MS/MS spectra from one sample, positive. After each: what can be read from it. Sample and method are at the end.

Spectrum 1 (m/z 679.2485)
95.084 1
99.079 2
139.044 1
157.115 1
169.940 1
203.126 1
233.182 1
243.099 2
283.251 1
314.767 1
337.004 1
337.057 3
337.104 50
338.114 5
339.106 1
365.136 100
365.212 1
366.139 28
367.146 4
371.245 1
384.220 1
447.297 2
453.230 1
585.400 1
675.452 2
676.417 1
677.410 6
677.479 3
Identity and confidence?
Tentative formulas, best first: C27H43N4O14S+ (78% of fragment height). RT = 517 s

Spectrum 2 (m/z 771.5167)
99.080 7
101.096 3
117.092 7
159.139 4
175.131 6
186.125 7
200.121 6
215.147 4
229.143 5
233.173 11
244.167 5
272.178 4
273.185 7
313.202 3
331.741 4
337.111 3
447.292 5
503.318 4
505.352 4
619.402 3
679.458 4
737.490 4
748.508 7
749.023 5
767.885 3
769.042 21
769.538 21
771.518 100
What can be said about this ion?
Fragments with one fitting formula: 101.096 C6H13O+. RT = 520 s

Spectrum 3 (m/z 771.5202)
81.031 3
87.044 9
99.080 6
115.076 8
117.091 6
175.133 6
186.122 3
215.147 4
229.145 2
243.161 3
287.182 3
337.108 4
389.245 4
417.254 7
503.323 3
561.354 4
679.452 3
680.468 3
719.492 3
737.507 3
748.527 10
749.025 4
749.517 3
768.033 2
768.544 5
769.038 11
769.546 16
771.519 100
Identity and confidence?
Fragments with one fitting formula: 117.091 C6H13O2+, 115.076 C6H11O2+, 99.080 C6H11O+, 87.044 C4H7O2+. RT = 521 s

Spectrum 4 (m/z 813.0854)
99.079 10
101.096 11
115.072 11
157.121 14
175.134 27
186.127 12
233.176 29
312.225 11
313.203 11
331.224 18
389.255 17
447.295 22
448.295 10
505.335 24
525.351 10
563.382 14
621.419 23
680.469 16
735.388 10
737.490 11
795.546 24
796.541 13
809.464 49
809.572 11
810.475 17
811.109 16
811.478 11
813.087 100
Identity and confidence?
Fragments with one fitting formula: 101.096 C6H13O+. RT = 521 s

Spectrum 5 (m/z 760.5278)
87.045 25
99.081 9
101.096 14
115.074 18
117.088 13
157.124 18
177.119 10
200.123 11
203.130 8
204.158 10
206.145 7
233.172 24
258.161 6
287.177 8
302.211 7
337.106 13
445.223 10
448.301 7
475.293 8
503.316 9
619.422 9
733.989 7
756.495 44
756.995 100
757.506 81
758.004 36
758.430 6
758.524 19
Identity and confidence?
Fragments with one fitting formula: 101.096 C6H13O+, 99.081 C6H11O+. RT = 521 s

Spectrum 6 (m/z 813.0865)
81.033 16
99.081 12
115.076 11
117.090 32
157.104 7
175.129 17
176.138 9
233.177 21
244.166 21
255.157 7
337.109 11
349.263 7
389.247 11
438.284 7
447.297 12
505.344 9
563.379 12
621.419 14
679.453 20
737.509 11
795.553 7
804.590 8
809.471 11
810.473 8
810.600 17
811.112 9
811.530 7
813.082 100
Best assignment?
Fragments with one fitting formula: 115.076 C6H11O2+, 99.081 C6H11O+, 81.033 C5H5O+. RT = 522 s

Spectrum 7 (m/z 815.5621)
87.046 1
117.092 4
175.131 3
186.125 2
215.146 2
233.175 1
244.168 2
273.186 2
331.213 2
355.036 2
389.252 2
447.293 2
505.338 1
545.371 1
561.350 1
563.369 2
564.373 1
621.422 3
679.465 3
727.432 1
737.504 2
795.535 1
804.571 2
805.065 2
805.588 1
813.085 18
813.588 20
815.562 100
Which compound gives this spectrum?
Best ion formula, uncertain: C42H82NNaO10P+. The selected precursor is its M+1 isotope peak. RT = 523 s

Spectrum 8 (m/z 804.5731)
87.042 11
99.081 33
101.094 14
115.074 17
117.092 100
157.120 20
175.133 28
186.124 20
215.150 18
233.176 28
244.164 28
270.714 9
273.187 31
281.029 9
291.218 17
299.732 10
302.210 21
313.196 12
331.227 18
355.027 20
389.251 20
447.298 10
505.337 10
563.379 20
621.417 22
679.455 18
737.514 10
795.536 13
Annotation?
Fragments with one fitting formula: 117.092 C6H13O2+, 99.081 C6H11O+. RT = 523 s

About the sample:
Source: Homo sapiens
Acquired on: maXis
Run details: material: feces
Dataset: Danone fermentation study
Accession: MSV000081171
